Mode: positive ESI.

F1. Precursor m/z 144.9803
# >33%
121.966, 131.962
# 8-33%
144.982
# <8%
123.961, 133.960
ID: Likely inorganic or metal-containing ion. It comes off at 433 s.

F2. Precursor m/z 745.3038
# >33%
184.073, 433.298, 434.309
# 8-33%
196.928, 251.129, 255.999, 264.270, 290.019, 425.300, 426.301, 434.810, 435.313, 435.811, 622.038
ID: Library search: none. Ranked ion formulas (unconfirmed): C33H49N2O17+ (score 0.10, explains 57%). It comes off at 438 s.

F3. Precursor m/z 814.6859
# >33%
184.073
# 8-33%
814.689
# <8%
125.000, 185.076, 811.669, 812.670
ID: Likely the lipid SM 42:2;O2 (C47H93N2O6P, [M+H]+). The selected precursor is its M+1 isotope peak. It comes off at 438 s.

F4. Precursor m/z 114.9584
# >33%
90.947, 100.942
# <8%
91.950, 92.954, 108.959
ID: Likely inorganic or metal-containing ion. It comes off at 444 s.

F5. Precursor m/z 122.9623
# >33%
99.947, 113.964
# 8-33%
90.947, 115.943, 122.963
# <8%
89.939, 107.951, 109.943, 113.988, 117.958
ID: Likely inorganic or metal-containing ion. It comes off at 446 s.

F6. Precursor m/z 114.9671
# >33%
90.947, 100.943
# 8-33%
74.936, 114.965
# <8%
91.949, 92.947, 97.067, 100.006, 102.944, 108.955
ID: Likely inorganic or metal-containing ion. It comes off at 451 s.

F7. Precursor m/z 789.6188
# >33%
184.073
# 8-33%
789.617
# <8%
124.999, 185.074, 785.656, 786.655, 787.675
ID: Lipid PC 36:1 (C44H86NO8P, [M+H]+); chains and positions are not fixed. The selected precursor is its M+1 isotope peak. It comes off at 460 s.

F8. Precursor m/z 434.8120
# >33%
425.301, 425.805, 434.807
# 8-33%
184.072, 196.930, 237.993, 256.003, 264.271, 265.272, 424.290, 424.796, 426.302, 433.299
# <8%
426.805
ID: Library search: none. Formula: undetermined. It comes off at 460 s.

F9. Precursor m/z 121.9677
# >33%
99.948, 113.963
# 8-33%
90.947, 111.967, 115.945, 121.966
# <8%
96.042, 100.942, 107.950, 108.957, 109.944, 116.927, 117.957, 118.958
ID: Likely inorganic or metal-containing ion. It comes off at 464 s.

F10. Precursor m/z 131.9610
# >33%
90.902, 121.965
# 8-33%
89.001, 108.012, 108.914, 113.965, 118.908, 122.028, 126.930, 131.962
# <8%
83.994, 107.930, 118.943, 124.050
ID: Likely inorganic or metal-containing ion. It comes off at 465 s.

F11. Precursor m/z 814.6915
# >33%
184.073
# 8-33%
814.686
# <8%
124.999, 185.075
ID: Likely the lipid SM 42:2;O2 (C47H93N2O6P, [M+H]+). The selected precursor is its M+1 isotope peak. It comes off at 477 s.

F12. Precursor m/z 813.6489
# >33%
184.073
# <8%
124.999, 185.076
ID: Tentative composition C44H91N2NaO7P+. It comes off at 487 s.

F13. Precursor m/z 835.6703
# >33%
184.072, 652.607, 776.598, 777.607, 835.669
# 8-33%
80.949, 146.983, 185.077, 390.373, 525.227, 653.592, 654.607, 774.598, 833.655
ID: The ion is C47H93N2NaO6P+. Another ion of the same compound would help confirm this. It comes off at 488 s.

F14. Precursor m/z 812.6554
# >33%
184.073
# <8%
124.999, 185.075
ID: Tentative composition C47H91NO7P+. It comes off at 492 s.
Annotated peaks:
  m/z 184.073 C5H15NO4P+
  m/z 124.999 C2H6O4P+

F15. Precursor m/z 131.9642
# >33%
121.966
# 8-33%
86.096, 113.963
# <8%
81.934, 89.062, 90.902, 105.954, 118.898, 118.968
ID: Likely inorganic or metal-containing ion. It comes off at 500 s.

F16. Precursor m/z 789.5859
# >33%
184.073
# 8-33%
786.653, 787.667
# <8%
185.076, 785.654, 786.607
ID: C46H82N2O6P+; most likely C46H81N2O6P as [M+H]+. No structure assigned. Likely class: Sphingolipids. It comes off at 508 s.
Annotated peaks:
  m/z 184.073 C5H15NO4P+

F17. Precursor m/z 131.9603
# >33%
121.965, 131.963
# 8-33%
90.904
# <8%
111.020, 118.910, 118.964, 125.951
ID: Likely inorganic or metal-containing ion. It comes off at 511 s.

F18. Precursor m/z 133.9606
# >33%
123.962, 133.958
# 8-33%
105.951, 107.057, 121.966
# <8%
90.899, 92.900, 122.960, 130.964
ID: Likely inorganic or metal-containing ion. It comes off at 513 s.

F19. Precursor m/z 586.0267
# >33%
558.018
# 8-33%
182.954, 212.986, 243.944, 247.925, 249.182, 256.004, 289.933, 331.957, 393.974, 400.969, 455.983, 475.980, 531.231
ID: Likely inorganic or metal-containing ion. It comes off at 526 s.

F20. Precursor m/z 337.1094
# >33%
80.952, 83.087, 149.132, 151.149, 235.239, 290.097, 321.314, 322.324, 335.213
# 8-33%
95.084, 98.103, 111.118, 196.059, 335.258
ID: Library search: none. Formula: undetermined. It comes off at 528 s.

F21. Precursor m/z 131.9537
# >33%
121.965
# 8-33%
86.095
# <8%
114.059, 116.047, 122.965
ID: Likely inorganic or metal-containing ion. It comes off at 531 s.

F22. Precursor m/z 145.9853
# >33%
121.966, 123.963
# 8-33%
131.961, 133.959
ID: Likely inorganic or metal-containing ion. It comes off at 536 s.

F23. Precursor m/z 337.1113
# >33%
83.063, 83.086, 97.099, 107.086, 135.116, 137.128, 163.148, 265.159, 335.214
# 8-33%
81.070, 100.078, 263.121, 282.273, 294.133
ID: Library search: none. Formula: undetermined. It comes off at 548 s.

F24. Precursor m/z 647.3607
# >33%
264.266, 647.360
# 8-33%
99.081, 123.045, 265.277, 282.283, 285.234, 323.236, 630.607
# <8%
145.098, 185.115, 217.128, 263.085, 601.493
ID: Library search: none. Formula: undetermined. It comes off at 566 s.

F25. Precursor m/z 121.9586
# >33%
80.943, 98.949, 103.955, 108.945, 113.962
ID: Likely inorganic or metal-containing ion. It comes off at 586 s.

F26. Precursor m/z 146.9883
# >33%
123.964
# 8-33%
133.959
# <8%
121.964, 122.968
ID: Likely inorganic or metal-containing ion. It comes off at 590 s.

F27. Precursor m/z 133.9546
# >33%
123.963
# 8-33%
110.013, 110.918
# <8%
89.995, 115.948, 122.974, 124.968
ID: Likely inorganic or metal-containing ion. It comes off at 628 s.
